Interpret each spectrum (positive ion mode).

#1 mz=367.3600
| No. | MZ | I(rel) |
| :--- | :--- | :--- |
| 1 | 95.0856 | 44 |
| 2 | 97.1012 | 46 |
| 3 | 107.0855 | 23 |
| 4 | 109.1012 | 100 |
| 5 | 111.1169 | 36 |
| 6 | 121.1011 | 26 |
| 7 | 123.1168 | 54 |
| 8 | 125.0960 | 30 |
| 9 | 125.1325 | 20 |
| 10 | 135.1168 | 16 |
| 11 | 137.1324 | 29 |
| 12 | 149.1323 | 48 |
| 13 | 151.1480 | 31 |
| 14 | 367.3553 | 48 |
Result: Small ions: 151.1480 C11H19+, 149.1323 C11H17+, 137.1324 C10H17+, 135.1168 C10H15+, 125.1325 C9H17+, 123.1168 C9H15+, 121.1011 C9H13+, 111.1169 C8H15+, 109.1012 C8H13+, 107.0855 C8H11+, 97.1012 C7H13+, 95.0856 C7H11+. Elutes at 2232 s.

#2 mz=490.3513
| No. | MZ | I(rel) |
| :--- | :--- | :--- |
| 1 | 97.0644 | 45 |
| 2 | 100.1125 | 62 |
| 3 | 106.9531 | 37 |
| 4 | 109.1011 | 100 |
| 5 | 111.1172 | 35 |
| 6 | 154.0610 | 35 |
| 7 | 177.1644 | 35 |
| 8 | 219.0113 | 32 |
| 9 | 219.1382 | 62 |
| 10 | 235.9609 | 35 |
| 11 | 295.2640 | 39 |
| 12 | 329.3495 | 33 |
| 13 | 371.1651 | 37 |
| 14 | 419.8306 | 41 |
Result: Ion formula probably C29H48NO5+. Elutes at 2173 s.
Peaks:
  m/z 97.0644 C6H9O+
  m/z 100.1125 C6H14N+
  m/z 109.1011 C8H13+
  m/z 111.1172 C8H15+
  m/z 177.1644 C13H21+
  m/z 219.1382 C14H19O2+
  m/z 295.2640 C19H35O2+
Structure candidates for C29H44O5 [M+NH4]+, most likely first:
  CCOC(=O)C(CC(C)C1CCC2C3CCC4=CC(=O)CCC4(C)C3CCC12C)C(=O)OCC, p=0.10
  none of these, p=0.90

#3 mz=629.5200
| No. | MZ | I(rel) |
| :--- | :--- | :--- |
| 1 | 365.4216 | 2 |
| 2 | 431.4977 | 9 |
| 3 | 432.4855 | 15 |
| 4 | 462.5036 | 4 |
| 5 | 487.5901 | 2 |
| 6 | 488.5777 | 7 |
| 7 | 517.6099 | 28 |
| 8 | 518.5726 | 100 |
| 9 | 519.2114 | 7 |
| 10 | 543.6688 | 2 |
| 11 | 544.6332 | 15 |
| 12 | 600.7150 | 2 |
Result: Likely inorganic or metal-containing ion. Elutes at 2203 s.

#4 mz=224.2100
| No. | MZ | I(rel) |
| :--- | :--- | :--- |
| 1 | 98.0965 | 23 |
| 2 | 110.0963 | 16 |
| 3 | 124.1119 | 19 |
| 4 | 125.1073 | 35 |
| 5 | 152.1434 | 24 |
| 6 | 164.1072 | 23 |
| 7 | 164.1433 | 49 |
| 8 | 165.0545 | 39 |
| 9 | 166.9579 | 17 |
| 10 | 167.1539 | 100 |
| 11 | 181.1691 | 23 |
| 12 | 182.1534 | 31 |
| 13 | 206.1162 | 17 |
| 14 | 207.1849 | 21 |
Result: Ion formula probably C13H26N3+. This spectrum alone may not be enough to confirm it. Elutes at 2180 s.
Peaks:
  m/z 98.0965 C6H12N+
  m/z 110.0963 C7H12N+
  m/z 124.1119 C8H14N+
  m/z 125.1073 C7H13N2+ (loss of C6H13N)
  m/z 152.1434 C10H18N+ (loss of C3H8N2)
  m/z 164.1433 C11H18N+ (loss of C2H8N2)
  m/z 167.1539 C10H19N2+ (loss of C3H7N)
  m/z 181.1691 C11H21N2+ (loss of C2H5N)
  m/z 207.1849 C13H23N2+ (loss of NH3)

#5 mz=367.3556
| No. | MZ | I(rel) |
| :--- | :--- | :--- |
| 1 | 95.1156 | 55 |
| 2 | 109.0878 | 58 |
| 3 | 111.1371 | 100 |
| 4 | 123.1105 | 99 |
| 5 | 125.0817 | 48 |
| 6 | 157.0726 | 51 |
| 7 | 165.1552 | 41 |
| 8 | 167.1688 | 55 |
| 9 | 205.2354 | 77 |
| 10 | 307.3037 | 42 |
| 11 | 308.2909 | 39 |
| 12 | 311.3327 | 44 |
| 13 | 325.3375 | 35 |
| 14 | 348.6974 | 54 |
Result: Ion formula C24H47O2+; adduct and structure open. A better scan would help confirm this. Some main peaks are unassigned, so the spectrum may be mixed. Elutes at 2165 s.

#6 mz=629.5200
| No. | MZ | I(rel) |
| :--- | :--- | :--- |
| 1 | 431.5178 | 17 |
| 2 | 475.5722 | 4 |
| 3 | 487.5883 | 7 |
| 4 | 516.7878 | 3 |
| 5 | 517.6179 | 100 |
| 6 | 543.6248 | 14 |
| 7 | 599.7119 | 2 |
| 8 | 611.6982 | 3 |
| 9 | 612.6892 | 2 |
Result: Likely inorganic or metal-containing ion. Elutes at 2142 s.

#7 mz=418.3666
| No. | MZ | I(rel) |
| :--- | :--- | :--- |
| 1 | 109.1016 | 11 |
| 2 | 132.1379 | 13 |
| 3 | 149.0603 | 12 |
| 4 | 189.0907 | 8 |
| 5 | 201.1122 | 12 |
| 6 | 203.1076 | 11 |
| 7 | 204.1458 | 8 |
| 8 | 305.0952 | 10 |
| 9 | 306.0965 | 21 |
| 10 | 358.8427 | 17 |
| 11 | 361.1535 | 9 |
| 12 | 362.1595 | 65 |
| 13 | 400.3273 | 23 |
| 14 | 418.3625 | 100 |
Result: Small ions: 132.1379 C7H18NO+, 109.1016 C8H13+. Elutes at 2179 s.

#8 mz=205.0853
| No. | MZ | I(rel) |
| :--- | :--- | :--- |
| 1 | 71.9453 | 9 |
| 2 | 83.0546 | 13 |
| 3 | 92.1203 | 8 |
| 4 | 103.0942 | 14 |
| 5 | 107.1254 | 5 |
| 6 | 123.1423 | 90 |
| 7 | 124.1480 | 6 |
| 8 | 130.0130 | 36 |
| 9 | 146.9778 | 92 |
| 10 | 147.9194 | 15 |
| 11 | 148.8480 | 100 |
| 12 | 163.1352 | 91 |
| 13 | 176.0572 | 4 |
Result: Ion formula probably C12H13O3+. A better scan would help confirm this. Some main peaks are unassigned, so the spectrum may be mixed. Elutes at 2185 s.

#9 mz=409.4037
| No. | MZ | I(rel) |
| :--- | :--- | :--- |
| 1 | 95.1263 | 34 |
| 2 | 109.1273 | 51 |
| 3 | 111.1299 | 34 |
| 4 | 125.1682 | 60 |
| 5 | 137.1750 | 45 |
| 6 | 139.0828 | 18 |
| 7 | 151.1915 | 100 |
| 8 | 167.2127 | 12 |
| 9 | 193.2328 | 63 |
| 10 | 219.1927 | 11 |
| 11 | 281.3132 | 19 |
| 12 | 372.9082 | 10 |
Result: Ion formula C27H53O2+; adduct and structure open. A better scan would help confirm this. Some main peaks are unassigned, so the spectrum may be mixed. Elutes at 2216 s.

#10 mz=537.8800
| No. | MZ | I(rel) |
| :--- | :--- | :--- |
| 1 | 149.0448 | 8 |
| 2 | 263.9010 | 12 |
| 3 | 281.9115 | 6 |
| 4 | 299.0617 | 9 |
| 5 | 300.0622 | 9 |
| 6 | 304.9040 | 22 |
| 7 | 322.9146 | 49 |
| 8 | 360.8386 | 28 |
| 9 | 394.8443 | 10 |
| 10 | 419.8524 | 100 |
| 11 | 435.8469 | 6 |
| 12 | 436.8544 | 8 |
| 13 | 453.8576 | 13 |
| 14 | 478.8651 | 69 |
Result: Likely inorganic or metal-containing ion. Elutes at 2258 s.

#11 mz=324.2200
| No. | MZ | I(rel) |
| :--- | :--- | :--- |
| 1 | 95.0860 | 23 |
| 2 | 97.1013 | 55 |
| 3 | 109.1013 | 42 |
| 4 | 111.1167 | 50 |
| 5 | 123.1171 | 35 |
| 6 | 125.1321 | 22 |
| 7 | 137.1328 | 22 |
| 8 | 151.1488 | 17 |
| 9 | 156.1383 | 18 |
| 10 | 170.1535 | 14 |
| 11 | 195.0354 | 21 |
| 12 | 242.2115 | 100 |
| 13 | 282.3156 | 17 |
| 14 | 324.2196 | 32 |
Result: Small ions: 151.1488 C11H19+, 137.1328 C10H17+, 125.1321 C9H17+, 123.1171 C9H15+, 111.1167 C8H15+, 109.1013 C8H13+, 97.1013 C7H13+, 95.0860 C7H11+. Candidate ion formulas, none certain: C15H34NO4S+ (score 0.28, explains 84%). Elutes at 2239 s.

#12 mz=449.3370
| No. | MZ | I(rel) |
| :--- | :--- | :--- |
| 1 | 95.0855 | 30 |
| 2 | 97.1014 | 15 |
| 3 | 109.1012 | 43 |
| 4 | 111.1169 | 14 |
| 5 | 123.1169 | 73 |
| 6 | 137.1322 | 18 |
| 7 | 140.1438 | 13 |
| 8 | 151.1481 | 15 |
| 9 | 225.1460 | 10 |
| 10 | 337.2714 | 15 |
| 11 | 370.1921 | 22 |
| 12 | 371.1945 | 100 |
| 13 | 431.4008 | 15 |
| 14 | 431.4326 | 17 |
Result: Small ions: 151.1481 C11H19+, 140.1438 C9H18N+, 137.1322 C10H17+, 123.1169 C9H15+, 111.1169 C8H15+, 109.1012 C8H13+, 97.1014 C7H13+, 95.0855 C7H11+. Elutes at 2276 s.

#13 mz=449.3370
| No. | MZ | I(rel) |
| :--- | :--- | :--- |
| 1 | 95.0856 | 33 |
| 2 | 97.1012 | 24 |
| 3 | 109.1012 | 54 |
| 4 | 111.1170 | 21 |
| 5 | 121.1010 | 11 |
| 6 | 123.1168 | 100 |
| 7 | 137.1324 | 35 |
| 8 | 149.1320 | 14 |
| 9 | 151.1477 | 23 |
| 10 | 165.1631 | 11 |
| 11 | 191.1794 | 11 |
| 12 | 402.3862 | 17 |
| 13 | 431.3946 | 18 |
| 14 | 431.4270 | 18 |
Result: Small ions: 165.1631 C12H21+, 151.1477 C11H19+, 149.1320 C11H17+, 137.1324 C10H17+, 123.1168 C9H15+, 121.1010 C9H13+, 111.1170 C8H15+, 109.1012 C8H13+, 97.1012 C7H13+, 95.0856 C7H11+. Candidate ion formulas, none certain: C26H45N2O4+ (score 0.38, explains 86%). Elutes at 2218 s.

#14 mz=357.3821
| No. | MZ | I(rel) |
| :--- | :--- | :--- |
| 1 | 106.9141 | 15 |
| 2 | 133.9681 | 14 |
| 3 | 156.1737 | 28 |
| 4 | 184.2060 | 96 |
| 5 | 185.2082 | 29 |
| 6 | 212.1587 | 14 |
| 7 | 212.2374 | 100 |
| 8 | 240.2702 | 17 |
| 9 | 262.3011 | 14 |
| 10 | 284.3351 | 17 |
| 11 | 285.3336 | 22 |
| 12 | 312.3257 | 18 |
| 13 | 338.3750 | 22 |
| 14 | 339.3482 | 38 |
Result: Mass differences fit C2H7N to 312.3257. Small ions: 156.1737 C10H22N+. Candidate ion formulas, none certain: C22H49N2O+ (score 0.34, explains 48%). Elutes at 2195 s.

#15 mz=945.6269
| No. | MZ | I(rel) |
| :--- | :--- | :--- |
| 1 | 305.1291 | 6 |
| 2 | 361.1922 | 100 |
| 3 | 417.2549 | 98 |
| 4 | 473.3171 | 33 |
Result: Ion formula probably C58H91O6P2+. Class: Benzene and substituted derivatives. Elutes at 2328 s.
Structure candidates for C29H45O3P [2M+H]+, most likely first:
  bis(2,4-ditert-butylphenyl) methyl phosphite, COP(Oc1ccc(C(C)(C)C)cc1C(C)(C)C)Oc1ccc(C(C)(C)C)cc1C(C)(C)C, p=0.29
  CC(C)(C)c1ccc(OP(C)(=O)Oc2ccc(C(C)(C)C)cc2C(C)(C)C)c(C(C)(C)C)c1, p=0.11
  none of these, p=0.60

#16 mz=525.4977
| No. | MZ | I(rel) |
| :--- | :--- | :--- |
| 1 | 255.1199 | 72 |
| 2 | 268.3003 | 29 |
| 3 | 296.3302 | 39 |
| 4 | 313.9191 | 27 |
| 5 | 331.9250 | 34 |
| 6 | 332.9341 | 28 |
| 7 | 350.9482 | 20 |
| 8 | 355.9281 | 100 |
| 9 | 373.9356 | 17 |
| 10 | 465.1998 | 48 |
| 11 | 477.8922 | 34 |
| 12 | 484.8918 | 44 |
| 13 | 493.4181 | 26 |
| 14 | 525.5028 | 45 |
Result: Unassigned. Elutes at 2304 s.

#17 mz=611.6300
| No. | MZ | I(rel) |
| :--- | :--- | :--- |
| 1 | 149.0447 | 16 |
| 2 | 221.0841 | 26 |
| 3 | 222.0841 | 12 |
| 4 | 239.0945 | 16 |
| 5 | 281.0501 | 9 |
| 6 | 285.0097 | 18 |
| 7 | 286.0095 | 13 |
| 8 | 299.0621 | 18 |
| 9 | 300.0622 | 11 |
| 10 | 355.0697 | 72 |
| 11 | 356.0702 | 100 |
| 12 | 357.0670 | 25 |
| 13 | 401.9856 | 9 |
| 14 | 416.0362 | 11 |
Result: Likely siloxane background ion. Elutes at 2206 s.

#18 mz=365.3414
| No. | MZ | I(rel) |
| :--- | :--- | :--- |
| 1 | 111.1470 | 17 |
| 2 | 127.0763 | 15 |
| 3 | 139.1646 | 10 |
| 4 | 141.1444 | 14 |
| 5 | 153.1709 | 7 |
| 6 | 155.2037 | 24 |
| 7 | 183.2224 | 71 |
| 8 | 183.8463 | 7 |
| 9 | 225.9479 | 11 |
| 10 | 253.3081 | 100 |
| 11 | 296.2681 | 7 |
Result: Ion formula C24H45O2+; adduct and structure open. A better scan would help confirm this. Some main peaks are unassigned, so the spectrum may be mixed. Elutes at 2224 s.

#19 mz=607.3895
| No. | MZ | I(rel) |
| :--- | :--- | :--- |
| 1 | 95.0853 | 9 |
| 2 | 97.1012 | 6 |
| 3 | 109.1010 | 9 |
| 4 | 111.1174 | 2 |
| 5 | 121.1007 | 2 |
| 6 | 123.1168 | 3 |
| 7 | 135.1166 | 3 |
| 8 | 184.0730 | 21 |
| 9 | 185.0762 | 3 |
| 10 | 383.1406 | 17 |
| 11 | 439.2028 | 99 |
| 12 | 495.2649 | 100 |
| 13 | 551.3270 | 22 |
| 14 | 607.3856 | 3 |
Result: Likely formula C38H55O4P ([M+H]+, ion C38H56O4P+). Elutes at 2192 s.
Peaks:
  m/z 95.0853 C7H11+
  m/z 97.1012 C7H13+
  m/z 109.1010 C8H13+
  m/z 383.1406 C22H24O4P+
  m/z 439.2028 C26H32O4P+
  m/z 495.2649 C30H40O4P+
  m/z 551.3270 C34H48O4P+ (loss of C4H8)
  m/z 607.3856 precursor
Structure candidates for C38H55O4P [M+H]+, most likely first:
  CC(C)(C)c1ccc(OP(=O)(Oc2ccc(C(C)(C)C)cc2C(C)(C)C)Oc2ccc(C(C)(C)C)cc2C(C)(C)C)cc1 (in silico), p=0.16
  (2-tert-butylphenyl) bis(2,4-ditert-butylphenyl) phosphate, CC(C)(C)c1ccc(OP(=O)(Oc2ccccc2C(C)(C)C)Oc2ccc(C(C)(C)C)cc2C(C)(C)C)c(C(C)(C)C)c1, p=0.04
  none of these, p=0.80

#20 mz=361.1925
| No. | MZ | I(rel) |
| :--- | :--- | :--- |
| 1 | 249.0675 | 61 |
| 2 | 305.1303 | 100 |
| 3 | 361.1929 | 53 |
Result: Likely formula C21H29O3P ([M+H]+, ion C21H30O3P+). Class: Benzene and substituted derivatives. Elutes at 2312 s.
Peaks:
  m/z 249.0675 C13H14O3P+
  m/z 305.1303 C17H22O3P+ (loss of C4H8)
  m/z 361.1929 precursor
Structure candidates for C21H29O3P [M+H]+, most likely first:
  CC(C)(C)c1ccc(OP(C)(=O)Oc2ccc(C(C)(C)C)cc2)cc1, p=0.20
  CC(C)(C)c1ccccc1OP(C)(=O)Oc1ccccc1C(C)(C)C (in silico), p=0.04
  none of these, p=0.76

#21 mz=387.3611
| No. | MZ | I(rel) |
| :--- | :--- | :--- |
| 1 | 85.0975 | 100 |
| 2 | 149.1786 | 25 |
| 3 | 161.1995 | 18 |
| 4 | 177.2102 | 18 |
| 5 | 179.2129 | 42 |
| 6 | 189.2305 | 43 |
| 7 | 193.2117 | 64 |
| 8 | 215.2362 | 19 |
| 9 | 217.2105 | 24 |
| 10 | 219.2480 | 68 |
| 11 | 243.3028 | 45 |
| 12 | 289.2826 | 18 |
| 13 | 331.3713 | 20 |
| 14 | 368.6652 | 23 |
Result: Ion formula C27H47O+; adduct and structure open. A better scan would help confirm this. Some main peaks are unassigned, so the spectrum may be mixed. Elutes at 2203 s.

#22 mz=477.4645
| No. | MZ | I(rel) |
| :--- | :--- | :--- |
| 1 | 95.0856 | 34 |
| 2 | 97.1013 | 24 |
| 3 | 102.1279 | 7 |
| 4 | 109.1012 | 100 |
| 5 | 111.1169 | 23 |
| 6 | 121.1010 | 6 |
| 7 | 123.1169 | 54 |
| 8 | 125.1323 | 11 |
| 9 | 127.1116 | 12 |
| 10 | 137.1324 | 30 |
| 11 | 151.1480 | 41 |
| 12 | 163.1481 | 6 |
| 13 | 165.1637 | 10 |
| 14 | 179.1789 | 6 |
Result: Ion formula probably C32H61O2+. Elutes at 2170 s.
Peaks:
  m/z 95.0856 C7H11+
  m/z 97.1013 C7H13+
  m/z 109.1012 C8H13+
  m/z 111.1169 C8H15+
  m/z 121.1010 C9H13+
  m/z 123.1169 C9H15+
  m/z 125.1323 C9H17+
  m/z 127.1116 C8H15O+
  m/z 137.1324 C10H17+
  m/z 151.1480 C11H19+
  m/z 163.1481 C12H19+
  m/z 165.1637 C12H21+
  m/z 179.1789 C13H23+

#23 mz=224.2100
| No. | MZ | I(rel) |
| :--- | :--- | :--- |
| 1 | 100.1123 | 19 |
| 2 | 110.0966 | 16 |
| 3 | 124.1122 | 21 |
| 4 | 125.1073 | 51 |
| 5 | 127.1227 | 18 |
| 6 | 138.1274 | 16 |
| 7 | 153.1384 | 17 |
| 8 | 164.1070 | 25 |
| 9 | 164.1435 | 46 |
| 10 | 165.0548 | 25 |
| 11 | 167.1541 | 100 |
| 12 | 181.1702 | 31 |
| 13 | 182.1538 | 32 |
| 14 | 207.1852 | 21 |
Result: Ion formula probably C13H26N3+. A better scan would help confirm this. Elutes at 2243 s.
Peaks:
  m/z 100.1123 C6H14N+
  m/z 110.0966 C7H12N+
  m/z 124.1122 C8H14N+
  m/z 125.1073 C7H13N2+ (loss of C6H13N)
  m/z 127.1227 C7H15N2+ (loss of C6H11N)
  m/z 138.1274 C9H16N+ (loss of C4H10N2)
  m/z 153.1384 C9H17N2+ (loss of C4H9N)
  m/z 164.1435 C11H18N+ (loss of C2H8N2)
  m/z 167.1541 C10H19N2+ (loss of C3H7N)
  m/z 181.1702 C11H21N2+ (loss of C2H5N)
  m/z 207.1852 C13H23N2+ (loss of NH3)

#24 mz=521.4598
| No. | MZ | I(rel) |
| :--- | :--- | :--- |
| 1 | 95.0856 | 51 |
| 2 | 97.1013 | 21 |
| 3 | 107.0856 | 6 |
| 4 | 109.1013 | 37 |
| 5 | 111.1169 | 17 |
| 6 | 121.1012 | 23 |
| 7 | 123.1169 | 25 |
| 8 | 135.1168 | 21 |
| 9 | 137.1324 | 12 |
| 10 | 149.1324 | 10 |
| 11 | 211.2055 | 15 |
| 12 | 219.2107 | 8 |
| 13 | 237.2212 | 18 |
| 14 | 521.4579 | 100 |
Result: Small ions: 149.1324 C11H17+, 137.1324 C10H17+, 135.1168 C10H15+, 123.1169 C9H15+, 121.1012 C9H13+, 111.1169 C8H15+, 109.1013 C8H13+, 107.0856 C8H11+, 97.1013 C7H13+, 95.0856 C7H11+. Elutes at 2231 s.

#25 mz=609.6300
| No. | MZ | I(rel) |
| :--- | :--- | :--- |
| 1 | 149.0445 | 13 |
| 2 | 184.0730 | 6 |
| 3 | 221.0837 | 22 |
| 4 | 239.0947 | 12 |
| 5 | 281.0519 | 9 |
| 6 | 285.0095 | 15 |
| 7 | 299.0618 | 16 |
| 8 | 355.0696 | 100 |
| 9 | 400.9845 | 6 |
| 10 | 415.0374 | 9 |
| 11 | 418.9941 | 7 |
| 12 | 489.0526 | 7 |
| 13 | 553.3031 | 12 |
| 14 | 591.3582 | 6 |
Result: Likely siloxane background ion. Elutes at 2196 s.

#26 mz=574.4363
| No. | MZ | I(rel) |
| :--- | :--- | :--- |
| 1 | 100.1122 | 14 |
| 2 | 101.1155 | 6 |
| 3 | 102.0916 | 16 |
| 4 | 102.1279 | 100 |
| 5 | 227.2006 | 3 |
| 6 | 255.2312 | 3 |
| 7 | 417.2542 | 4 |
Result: Candidate ion formulas, none certain: C35H61NO3P+ (score 0.85, explains 80%). If right, neutral C35H60NO3P, [M+H]+. Under C35H61NO3P+: assigned ions: 102.1279 C6H16N+, 100.1122 C6H14N+. Elutes at 2323 s.

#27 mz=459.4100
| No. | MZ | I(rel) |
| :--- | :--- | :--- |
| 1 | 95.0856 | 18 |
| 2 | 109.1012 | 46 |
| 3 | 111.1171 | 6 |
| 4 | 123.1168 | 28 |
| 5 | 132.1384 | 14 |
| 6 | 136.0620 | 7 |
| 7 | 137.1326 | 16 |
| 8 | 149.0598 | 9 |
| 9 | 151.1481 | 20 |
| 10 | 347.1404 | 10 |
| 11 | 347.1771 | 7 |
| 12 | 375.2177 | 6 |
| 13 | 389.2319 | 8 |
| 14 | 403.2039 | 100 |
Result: Small ions: 151.1481 C11H19+, 137.1326 C10H17+, 132.1384 C7H18NO+, 123.1168 C9H15+, 111.1171 C8H15+, 109.1012 C8H13+, 95.0856 C7H11+. Elutes at 2163 s.

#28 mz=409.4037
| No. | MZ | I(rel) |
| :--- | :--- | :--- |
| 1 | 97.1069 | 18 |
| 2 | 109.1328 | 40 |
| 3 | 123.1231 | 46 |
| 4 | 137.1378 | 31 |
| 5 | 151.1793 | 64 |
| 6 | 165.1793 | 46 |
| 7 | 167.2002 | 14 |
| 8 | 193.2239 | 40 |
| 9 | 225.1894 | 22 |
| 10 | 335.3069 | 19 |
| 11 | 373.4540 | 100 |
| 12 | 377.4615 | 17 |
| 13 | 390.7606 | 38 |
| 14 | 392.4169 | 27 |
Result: Ion formula C27H53O2+; adduct and structure open. A better scan would help confirm this. Some main peaks are unassigned, so the spectrum may be mixed. Elutes at 2279 s.

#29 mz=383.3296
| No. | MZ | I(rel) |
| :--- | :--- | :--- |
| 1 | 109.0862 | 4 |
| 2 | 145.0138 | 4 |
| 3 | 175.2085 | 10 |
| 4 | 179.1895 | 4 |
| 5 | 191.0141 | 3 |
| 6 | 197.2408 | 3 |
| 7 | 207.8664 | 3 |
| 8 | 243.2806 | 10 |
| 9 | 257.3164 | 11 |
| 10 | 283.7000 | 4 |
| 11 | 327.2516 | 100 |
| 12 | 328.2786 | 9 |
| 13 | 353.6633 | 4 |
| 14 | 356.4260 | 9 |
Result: Ion formula probably C27H43O+. A better scan would help confirm this. Some main peaks are unassigned, so the spectrum may be mixed. Elutes at 2182 s.

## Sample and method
Organism: Homo sapiens
Mass spectrometer: LTQ Orbitrap Velos
Preparation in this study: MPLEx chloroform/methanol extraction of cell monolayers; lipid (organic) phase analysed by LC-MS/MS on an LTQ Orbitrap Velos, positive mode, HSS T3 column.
Treatment: mock infection
Material: primary human airway epithelial cells
Time: 0 h
Method: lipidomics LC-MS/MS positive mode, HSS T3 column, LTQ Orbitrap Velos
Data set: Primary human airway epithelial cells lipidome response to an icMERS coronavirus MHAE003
